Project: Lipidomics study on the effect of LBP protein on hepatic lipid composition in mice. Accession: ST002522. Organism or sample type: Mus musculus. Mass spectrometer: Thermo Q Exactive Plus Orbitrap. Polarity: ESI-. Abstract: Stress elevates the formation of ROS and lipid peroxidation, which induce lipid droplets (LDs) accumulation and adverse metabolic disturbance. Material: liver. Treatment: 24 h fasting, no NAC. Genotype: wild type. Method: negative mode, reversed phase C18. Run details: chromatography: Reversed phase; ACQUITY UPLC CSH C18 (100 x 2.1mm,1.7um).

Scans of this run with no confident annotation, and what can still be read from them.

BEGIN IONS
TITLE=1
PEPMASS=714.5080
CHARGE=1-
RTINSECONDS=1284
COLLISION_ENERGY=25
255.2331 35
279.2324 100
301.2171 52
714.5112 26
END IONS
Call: Likely formula C39H74NO8P ([M-H]-, ion C39H73NO8P-). Confidence 0.98.
Peak assignments: 255.2331 = C16H31O2- | 279.2324 = C18H31O2- | 301.2171 = C20H29O2- | 714.5112 = C39H73NO8P- precursor

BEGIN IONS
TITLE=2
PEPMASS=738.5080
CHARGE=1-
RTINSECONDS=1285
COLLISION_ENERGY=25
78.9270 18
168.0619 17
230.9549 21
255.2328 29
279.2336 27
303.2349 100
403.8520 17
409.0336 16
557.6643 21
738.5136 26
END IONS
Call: The ion is C41H73NO8P-. This scan alone may not settle the call.

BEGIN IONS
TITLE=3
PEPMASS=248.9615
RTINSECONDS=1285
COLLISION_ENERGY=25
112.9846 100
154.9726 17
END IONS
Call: Reads as inorganic or metal-containing ion. This scan alone may not settle the call. Confidence 0.78. The spectrum may be mixed.

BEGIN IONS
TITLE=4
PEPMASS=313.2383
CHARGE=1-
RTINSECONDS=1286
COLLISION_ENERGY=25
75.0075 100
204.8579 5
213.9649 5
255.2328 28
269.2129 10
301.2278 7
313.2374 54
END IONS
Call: Likely formula C18H34O4 ([M-H]-, ion C18H33O4-).

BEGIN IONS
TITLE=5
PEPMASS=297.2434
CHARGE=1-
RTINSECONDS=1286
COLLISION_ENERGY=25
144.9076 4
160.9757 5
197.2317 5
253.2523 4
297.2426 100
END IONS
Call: The ion is C18H33O3-.

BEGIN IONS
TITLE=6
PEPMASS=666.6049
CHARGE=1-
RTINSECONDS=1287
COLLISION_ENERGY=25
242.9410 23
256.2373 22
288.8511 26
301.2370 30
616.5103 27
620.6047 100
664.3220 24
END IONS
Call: Ion formula probably C41H80NO5-.

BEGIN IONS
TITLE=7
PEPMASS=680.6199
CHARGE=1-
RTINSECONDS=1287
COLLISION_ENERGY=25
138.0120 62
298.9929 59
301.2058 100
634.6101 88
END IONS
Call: Ion formula probably C42H82NO5-.

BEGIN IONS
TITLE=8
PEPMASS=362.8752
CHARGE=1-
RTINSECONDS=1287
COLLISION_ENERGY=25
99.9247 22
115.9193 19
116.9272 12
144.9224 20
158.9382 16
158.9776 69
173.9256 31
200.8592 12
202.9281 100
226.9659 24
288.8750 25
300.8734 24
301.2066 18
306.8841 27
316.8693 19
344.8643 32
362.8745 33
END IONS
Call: Reads as inorganic or metal-containing ion. Confidence 0.80.

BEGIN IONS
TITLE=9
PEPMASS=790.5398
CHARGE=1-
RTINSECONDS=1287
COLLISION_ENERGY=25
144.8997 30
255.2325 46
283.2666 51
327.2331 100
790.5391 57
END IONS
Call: Likely formula C45H78NO8P ([M-H]-, ion C45H77NO8P-). Confidence 0.81.
Possible structures for C45H78NO8P [M-H]- (probability): PE-NMe2(22:6(4Z,7Z,10Z,13Z,16Z,19Z)/16:0), CCC=CCC=CCC=CCC=CCC=CCC=CCCC(=O)OCC(COP(=O)(O)OCCN(C)C)OC(=O)CCCCCCCCCCCCCCC 24% | PE-NMe2(16:0/22:6(4Z,7Z,10Z,13Z,16Z,19Z)), CCC=CCC=CCC=CCC=CCC=CCC=CCCC(=O)OC(COC(=O)CCCCCCCCCCCCCCC)COP(=O)(O)OCCN(C)C 9% | CCC=CCC=CCC=CCC=CCC=CCC=CCCCCC(=O)NCCOP(=O)(O)OCC(O)COC(=O)CCCCCCCCCCCCCCC 4% | other 63%
Peak assignments: 255.2325 = C16H31O2- | 327.2331 = C22H31O2- | 790.5391 = C45H77NO8P- precursor

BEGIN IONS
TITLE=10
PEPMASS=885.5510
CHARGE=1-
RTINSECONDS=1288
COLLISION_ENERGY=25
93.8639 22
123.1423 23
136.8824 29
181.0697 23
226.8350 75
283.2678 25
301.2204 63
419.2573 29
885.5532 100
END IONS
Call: Ion formula probably C47H82O13P-. Some main peaks are unassigned, so the spectrum may be mixed.

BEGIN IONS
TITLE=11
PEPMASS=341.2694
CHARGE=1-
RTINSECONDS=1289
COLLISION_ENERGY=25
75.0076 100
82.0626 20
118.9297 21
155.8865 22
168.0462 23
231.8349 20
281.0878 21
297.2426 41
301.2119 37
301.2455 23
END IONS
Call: Ion formula probably C20H37O4-. This scan alone may not settle the call. Some main peaks are unassigned, so the spectrum may be mixed.

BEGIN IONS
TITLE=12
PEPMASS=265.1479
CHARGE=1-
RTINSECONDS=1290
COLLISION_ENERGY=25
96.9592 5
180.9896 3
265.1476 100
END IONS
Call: Reads as inorganic or metal-containing ion. This scan alone may not settle the call. Confidence 0.78.

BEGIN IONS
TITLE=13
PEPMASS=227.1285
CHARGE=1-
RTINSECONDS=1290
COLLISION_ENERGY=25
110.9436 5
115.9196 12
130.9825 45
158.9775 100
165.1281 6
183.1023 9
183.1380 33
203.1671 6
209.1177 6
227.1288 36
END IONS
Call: The ion is C12H19O4-. Some main peaks are unassigned, so the spectrum may be mixed. The spectrum may be mixed.

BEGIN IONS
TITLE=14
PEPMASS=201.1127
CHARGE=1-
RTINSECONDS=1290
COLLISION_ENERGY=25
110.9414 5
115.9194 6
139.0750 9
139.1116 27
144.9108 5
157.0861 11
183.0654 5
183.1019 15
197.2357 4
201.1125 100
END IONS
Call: Ion formula probably C10H17O4-. This scan alone may not settle the call. The spectrum may be mixed.

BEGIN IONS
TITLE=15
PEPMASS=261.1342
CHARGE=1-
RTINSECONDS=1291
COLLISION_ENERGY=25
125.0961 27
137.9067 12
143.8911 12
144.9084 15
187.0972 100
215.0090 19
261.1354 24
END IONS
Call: Ion formula probably C12H21O6-. Confidence 0.85.
Peak assignments: 125.0961 = C8H13O- (C4H8O5 lost) | 187.0972 = C9H15O4- (C3H6O2 lost) | 261.1354 = C12H21O6- precursor

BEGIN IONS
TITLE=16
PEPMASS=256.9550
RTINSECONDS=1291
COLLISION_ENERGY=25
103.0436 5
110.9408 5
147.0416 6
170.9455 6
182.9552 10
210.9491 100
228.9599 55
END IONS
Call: Reads as inorganic or metal-containing ion. Confidence 0.80. The spectrum may be mixed.
